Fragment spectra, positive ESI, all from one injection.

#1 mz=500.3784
Dominant [>70%]	117.091 [C6H13O2+]
Major [30-70%]	59.050 [C3H7O+] 175.132 [C9H19O3+]
Minor [10-30%]	59.047 199.132 [C11H19O3+]
Trace [<10%]	115.075 [C6H11O2+] 193.083 223.096 [C12H15O4+] 233.175 420.270
Result: Tentatively PPG (8), CC(O)COC(C)COC(C)COC(C)COC(C)COC(C)COC(C)COC(C)CO (C24H50O9, [M+NH4]+). A better scan would help confirm this. Estimated probability 0.59. Elutes at 7.2 min.
Chance of each structure for C24H50O9 [M+NH4]+: 0.59 PPG (8), CC(O)COC(C)COC(C)COC(C)COC(C)COC(C)COC(C)COC(C)CO | 0.04 CC(O)COC(C)COC(C)COC(C)COCC(C)OCC(C)OCC(C)OCC(C)O | 0.37 other

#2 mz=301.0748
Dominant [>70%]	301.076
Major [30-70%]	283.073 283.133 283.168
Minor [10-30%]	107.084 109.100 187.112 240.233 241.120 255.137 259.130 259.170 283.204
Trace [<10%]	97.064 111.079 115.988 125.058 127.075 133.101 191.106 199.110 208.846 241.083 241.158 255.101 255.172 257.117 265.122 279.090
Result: Small ions: 133.101 C10H13+, 109.100 C8H13+. Elutes at 7.4 min.

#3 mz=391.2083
Dominant [>70%]	391.209 [precursor]
Trace [<10%]	54.921 93.070 [C7H9+] 95.085 [C7H11+] 107.086 [C8H11+] 131.119 149.023 [C8H5O3+] 189.127 [C13H17O+] 191.106 [C12H15O2+] 193.084 [C11H13O3+ (loss of C9H19NaO3)] 195.100 [C11H15O3+ (loss of C9H17NaO3)] 203.105 [C11H16NaO2+ (loss of C9H16O4)] 205.085 [C12H13O3+ (loss of C8H19NaO3)] 207.101 [C12H15O3+ (loss of C8H17NaO3)] 209.080 [C11H13O4+ (loss of C9H19NaO2)] 221.116 [C13H17O3+ (loss of C7H15NaO3)] 223.094 [C10H16NaO4+ (loss of C10H16O2)] 235.094 236.160 247.131 [C15H19O3+ (loss of C5H13NaO3)] 277.143 [C16H21O4+ (loss of C4H11NaO2)] 279.086 285.303 314.766 314.801 326.827 331.154 331.190 [C20H27O4+ (loss of H5NaO2)] 333.203 [C18H30NaO4+ (loss of C2H2O2)] 345.205 347.219 [C19H32NaO4+ (loss of CO2)] 355.228 359.147 359.182 [C19H28NaO5+ (loss of CH4O)] 373.200 384.003
Result: Tentative composition C20H32NaO6+. Estimated probability 0.81. Elutes at 7.4 min.

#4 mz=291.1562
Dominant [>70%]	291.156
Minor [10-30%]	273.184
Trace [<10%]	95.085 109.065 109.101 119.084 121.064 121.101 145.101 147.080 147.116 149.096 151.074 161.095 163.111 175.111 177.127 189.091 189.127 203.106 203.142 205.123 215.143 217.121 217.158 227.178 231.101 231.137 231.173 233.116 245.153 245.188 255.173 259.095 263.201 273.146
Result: Neutral losses: H2O to 273.146. Small ions: 163.111 C11H15O+, 149.096 C10H13O+, 147.116 C11H15+, 121.101 C9H13+, 121.064 C8H9O+, 119.084 C9H11+, 109.101 C8H13+, 109.065 C7H9O+, 95.085 C7H11+. Elutes at 7.1 min.

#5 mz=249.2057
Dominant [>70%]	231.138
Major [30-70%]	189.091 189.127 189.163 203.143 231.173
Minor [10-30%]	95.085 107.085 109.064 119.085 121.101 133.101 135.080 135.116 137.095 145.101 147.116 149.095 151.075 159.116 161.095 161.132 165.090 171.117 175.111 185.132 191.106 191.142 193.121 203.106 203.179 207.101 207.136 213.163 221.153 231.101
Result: Tentative composition C13H29O4+. The call may need more than this one scan. Elutes at 7.3 min.

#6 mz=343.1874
Dominant [>70%]	143.010 [C2H8O5P+]
Major [30-70%]	98.984 [H4O4P+] 101.096 [C6H13O+] 199.072 [C6H16O5P+ (loss of C8H16O2)] 243.099 [C8H20O6P+ (loss of C6H12O)] 325.211
Minor [10-30%]	57.071 [C4H9+] 83.085 [C6H11+] 124.999 [C2H6O4P+] 187.036 [C4H12O6P+ (loss of C10H20O)] 219.137 343.188 [precursor]
Trace [<10%]	55.055 [C4H7+] 57.068 89.060 [C4H9O2+] 116.995 169.026 [C4H10O5P+ (loss of C10H22O2)] 255.170 [C11H28O4P+ (loss of C3H4O3)] 297.067 311.195 325.142 325.178
Result: Tentatively bis(2-butoxyethyl) 2-hydroxyethyl phosphate, CCCCOCCOP(=O)(OCCO)OCCOCCCC (C14H31O7P, [M+H]+). Likely class: Organic phosphoric acids and derivatives. Estimated probability 0.60. Elutes at 7.3 min.
Chance of each structure for C14H31O7P [M+H]+: 0.60 bis(2-butoxyethyl) 2-hydroxyethyl phosphate, CCCCOCCOP(=O)(OCCO)OCCOCCCC | 0.05 CCCCOCCOCCOP(=O)(O)OCCOCCCC (in silico) | 0.35 other

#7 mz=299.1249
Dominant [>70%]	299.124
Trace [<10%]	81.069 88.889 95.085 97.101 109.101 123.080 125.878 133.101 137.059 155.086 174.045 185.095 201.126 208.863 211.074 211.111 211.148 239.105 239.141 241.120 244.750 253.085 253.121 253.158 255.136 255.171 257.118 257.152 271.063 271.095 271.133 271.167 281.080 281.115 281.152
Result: Tentative composition C16H20NaO4+. Elutes at 7.0 min.

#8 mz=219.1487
Dominant [>70%]	219.149 [precursor]
Minor [10-30%]	94.065 [C6H8N+ (loss of C7H11NO)] 137.071 [C7H9N2O+ (loss of C6H10)]
Trace [<10%]	83.085 [C6H11+ (loss of C7H8N2O)] 100.112 [C6H14N+ (loss of C7H5NO)] 159.116 [C12H15+ (loss of CH4N2O)] 201.127
Result: [M+H]+ of C13H18N2O, probably 1-cyclohexyl-3-phenylurea, O=C(Nc1ccccc1)NC1CCCCC1. Likely class: Benzene and substituted derivatives. Estimated probability 0.76. Elutes at 7.2 min.
Chance of each structure for C13H18N2O [M+H]+: 0.76 1-cyclohexyl-3-phenylurea, O=C(Nc1ccccc1)NC1CCCCC1 | 0.24 other

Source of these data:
Source given for the study: environmental samples
MS platform: LTQ Orbitrap Elite
Preparation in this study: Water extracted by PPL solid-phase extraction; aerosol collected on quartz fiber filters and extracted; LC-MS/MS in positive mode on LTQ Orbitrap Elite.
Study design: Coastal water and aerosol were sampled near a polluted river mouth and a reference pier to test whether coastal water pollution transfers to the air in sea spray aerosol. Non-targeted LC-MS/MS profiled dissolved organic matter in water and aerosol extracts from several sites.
Method: LC-MS/MS positive mode, LTQ Orbitrap Elite
Material: aerosol
Setting: coastal air
Latitude and longitude as deposited: 32.87 N, 117.25 W
Project: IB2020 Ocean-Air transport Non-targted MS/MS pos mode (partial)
Keywords: Non-targted MS/MS, DOM, Aerosols, Anthropogenic pollution
